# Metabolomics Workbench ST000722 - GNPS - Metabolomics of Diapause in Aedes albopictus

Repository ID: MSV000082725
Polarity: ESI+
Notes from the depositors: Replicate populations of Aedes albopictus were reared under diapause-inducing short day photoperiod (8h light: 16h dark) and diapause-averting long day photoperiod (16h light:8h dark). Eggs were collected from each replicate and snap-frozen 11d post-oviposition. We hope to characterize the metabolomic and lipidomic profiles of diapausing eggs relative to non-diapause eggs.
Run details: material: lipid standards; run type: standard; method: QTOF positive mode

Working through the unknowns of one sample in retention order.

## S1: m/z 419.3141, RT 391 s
419.3148,100 (C26H43O4+ precursor)
402.3052,3
293.1900,2
293.1766,7 (C17H25O4+)
275.1671,22
167.0330,3 (C8H7O4+)
149.0228,62 (C8H5O3+)
141.1088,3
127.1511,8
85.1016,6 (C6H13+)
71.0866,9 (C5H11+)
59.0628,3
57.0726,4
Best ion formula, uncertain: C26H43O4+. The call may need more than this one scan.

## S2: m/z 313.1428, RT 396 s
313.1418,48 (C19H21O4+ precursor)
281.2406,5
239.0701,3
205.0850,35 (C12H13O3+)
149.0216,100 (C8H5O3+)
91.0543,83 (C7H7+)
65.0412,8
Likely Benzyl butyl phthalate, CCCCOC(=O)c1ccccc1C(=O)OCc1ccccc1 or a close isomer (C19H20O4, [M+H]+). Likely class: Benzene and substituted derivatives.
Structure candidates for C19H20O4 [M+H]+, most likely first: Benzyl butyl phthalate, CCCCOC(=O)c1ccccc1C(=O)OCc1ccccc1, p=0.45; other, p=0.55

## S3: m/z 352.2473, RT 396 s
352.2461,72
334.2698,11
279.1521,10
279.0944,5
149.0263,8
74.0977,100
Fragments with one fitting formula: 74.0977 C4H12N+. Formula candidates: C20H34NO4+ 0.38. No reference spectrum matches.

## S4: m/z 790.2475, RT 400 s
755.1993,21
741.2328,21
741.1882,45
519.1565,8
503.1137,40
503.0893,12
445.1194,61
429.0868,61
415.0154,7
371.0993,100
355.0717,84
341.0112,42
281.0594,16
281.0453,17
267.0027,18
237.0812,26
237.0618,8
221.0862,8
Likely siloxane background ion.

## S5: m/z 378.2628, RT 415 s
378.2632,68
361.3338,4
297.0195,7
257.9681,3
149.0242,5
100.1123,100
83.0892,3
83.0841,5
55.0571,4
Formula candidates: C22H36NO4+ 0.69. Assuming C22H36NO4+: fragment formulas: 149.0242 C8H5O3+, 100.1123 C6H14N+, 83.0841 C6H11+. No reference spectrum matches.

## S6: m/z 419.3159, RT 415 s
419.3154,100 (C26H43O4+ precursor)
293.1902,5
293.1732,11 (C17H25O4+)
275.1684,7
167.0328,10 (C8H7O4+)
149.0225,76 (C8H5O3+)
127.1474,20 (C9H19+)
85.1052,16
71.0855,25 (C5H11+)
57.0725,8
Likely Diisononyl phthalate, CC(C)CCCCCCOC(=O)c1ccccc1C(=O)OCCCCCCC(C)C or a close isomer (C26H42O4, [M+H]+). Likely class: Benzene and substituted derivatives.
Structure candidates for C26H42O4 [M+H]+, most likely first: Diisononyl phthalate, CC(C)CCCCCCOC(=O)c1ccccc1C(=O)OCCCCCCC(C)C, p=0.38; Bis(3,5,5-trimethylhexyl) phthalate, CC(CCOC(=O)c1ccccc1C(=O)OCCC(C)CC(C)(C)C)CC(C)(C)C, p=0.08; other, p=0.54

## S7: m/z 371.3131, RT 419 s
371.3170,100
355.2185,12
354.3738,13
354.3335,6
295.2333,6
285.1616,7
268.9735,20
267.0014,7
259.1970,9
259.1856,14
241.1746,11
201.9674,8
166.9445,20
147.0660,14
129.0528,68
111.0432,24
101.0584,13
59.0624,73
Best ion formula, uncertain: C22H43O4+. A better scan would help confirm this.

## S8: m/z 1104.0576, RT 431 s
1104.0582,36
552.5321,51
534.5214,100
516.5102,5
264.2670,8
Best ion formula, uncertain: C70H139N2O6+. Much of the strong signal is not assigned to this ion.

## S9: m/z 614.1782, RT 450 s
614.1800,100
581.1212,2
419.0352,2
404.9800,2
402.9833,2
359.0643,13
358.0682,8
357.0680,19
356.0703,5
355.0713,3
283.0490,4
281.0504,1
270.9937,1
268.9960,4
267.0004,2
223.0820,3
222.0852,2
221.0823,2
Formula candidates: C29H32N3O10S+ 0.09. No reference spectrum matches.

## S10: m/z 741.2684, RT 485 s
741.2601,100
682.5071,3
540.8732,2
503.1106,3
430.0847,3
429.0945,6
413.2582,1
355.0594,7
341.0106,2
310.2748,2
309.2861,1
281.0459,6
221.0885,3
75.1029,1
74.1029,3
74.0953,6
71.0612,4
Fragments with one fitting formula: 74.0953 C4H12N+, 71.0612 C3H7N2+. No confident formula. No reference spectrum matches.

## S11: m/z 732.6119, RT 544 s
732.6190,100 (C42H86NO6S+ precursor)
715.6484,3
715.5878,33 (C42H83O6S+ (loss of NH3))
715.5492,5
715.5162,1
629.5423,1
463.3370,2
463.3058,7 (C24H47O6S+)
445.3005,3
429.0974,1
373.2761,9
357.0643,2
282.0541,1
251.2772,1
211.0334,2
193.0159,8 (C6H9O5S+)
120.9939,4 (C3H5O3S+)
102.9839,1
Likely formula C42H82O6S ([M+NH4]+, ion C42H86NO6S+).
Structure candidates for C42H82O6S [M+NH4]+, most likely first: octadecyl 3-(3-octadecoxy-3-oxopropyl)sulfonylpropanoate, CCCCCCCCCCCCCCCCCCOC(=O)CCS(=O)(=O)CCC(=O)OCCCCCCCCCCCCCCCCCC, p=0.36; CC(C)CCCCCCCCCCCCCCCOC(=O)CCS(=O)(=O)CCC(=O)OCCCCCCCCCCCCCCCC(C)C (in silico), p=0.06; other, p=0.58

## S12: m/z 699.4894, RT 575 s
699.4888,100 (C37H73NaO8P+ precursor)
664.6132,2
601.5105,23 (C37H70NaO4+ (loss of H3PO4))
579.5333,19 (C35H72NaO4+)
429.2340,1
Likely formula C37H73O8P ([M+Na]+, ion C37H73NaO8P+). Likely class: Glycerophospholipids.

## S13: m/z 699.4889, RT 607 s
699.4899,100 (C37H73NaO8P+ precursor)
601.5142,21 (C37H70NaO4+ (loss of H3PO4))
579.5320,18 (C35H72NaO4+)
Likely formula C37H73O8P ([M+Na]+, ion C37H73NaO8P+). Likely class: Glycerophospholipids.

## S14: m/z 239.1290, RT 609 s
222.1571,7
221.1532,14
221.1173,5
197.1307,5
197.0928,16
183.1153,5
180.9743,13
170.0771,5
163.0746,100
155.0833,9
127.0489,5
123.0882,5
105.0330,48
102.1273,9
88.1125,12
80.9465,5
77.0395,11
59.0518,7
Fragments with one fitting formula: 88.1125 C5H14N+, 77.0395 C6H5+. No confident formula. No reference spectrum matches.

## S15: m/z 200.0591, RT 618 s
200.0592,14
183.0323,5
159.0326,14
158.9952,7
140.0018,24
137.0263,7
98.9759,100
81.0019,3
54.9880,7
Reads as calcium adduct ion (CaC7H14NO3+).

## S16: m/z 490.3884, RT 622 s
490.3927,100 (C30H52NO4+ precursor)
473.3170,2
430.0956,9
430.0755,3
391.2821,3 (C24H39O4+ (loss of C6H13N))
313.2611,2
119.0851,4 (C9H11+)
100.1130,36 (C6H14N+)
88.1111,10 (C5H14N+)
83.0859,5 (C6H11+)
Likely formula C30H51NO4 ([M+H]+, ion C30H52NO4+).

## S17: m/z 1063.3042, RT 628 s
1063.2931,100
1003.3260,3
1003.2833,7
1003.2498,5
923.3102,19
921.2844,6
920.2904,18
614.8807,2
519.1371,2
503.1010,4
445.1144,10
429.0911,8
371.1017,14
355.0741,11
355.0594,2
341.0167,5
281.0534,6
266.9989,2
Likely siloxane background ion. A better scan would help confirm this.

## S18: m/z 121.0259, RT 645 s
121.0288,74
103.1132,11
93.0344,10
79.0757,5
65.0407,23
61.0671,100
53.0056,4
Likely formula C7H4O2 ([M+H]+, ion C7H5O2+). Much of the strong signal is not assigned to this ion.

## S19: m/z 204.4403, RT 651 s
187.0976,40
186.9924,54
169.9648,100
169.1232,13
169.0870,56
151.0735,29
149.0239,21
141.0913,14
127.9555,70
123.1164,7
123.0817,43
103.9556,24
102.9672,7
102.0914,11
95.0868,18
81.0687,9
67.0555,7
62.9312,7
No confident formula. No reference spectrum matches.

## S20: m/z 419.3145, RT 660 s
419.3184,63 (C26H43O4+ precursor)
301.1479,8
275.1738,5
149.0235,100 (C8H5O3+)
127.1460,3
71.0955,10
57.0745,5
Likely Diisononyl phthalate, CC(C)CCCCCCOC(=O)c1ccccc1C(=O)OCCCCCCC(C)C or a close isomer (C26H42O4, [M+H]+). Likely class: Benzene and substituted derivatives.
Structure candidates for C26H42O4 [M+H]+, most likely first: Diisononyl phthalate, CC(C)CCCCCCOC(=O)c1ccccc1C(=O)OCCCCCCC(C)C, p=0.29; 1-O-heptyl 2-O-(9-methyldecyl) benzene-1,2-dicarboxylate, CCCCCCCOC(=O)c1ccccc1C(=O)OCCCCCCCCC(C)C, p=0.04; 1-O-dodecyl 2-O-(4-methylpentyl) benzene-1,2-dicarboxylate, CCCCCCCCCCCCOC(=O)c1ccccc1C(=O)OCCCC(C)C, p=0.04; Octyl decyl phthalate, CCCCCCCCCCOC(=O)c1ccccc1C(=O)OCCCCCCCC, p=0.03; Dinonyl phthalate, CCCCCCCCCOC(=O)c1ccccc1C(=O)OCCCCCCCCC, p=0.03; other, p=0.57

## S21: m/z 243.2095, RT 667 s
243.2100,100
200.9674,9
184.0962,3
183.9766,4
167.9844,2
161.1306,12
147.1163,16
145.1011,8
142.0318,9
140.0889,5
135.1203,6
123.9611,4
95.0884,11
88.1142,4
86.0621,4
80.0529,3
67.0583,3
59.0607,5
Fragments with one fitting formula: 145.1011 C11H13+. No confident formula. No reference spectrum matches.

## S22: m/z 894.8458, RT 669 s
894.8442,100 (C56H112NO6+ precursor)
607.5636,70 (C39H75O4+)
579.5321,34 (C37H71O4+)
Likely formula C56H108O6 ([M+NH4]+, ion C56H112NO6+). Likely class: Glycerolipids.

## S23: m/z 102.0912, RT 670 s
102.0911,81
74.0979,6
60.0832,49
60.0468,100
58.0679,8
Best ion formula, uncertain: C5H12NO+.

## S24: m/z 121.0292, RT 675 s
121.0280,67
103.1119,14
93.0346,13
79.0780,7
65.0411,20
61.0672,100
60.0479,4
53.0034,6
Ion formula C7H5O2+; adduct and structure open. Much of the strong signal is not assigned to this ion.

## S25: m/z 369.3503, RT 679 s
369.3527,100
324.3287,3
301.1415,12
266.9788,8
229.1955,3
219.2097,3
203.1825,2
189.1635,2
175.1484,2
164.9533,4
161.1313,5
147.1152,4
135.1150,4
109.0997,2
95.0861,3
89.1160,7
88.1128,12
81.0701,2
Ion formula C27H45+; adduct and structure open.

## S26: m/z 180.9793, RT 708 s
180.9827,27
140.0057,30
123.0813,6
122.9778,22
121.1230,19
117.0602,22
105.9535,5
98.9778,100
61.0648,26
No confident formula. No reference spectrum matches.

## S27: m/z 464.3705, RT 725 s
464.3730,100 (C28H50NO4+ precursor)
447.1163,11
431.0803,5
429.0831,6
343.0162,7
341.0099,3
223.0643,2
207.0306,2
74.0977,54 (C4H12N+)
Best ion formula, uncertain: C28H50NO4+. Likely class: Steroids and steroid derivatives.
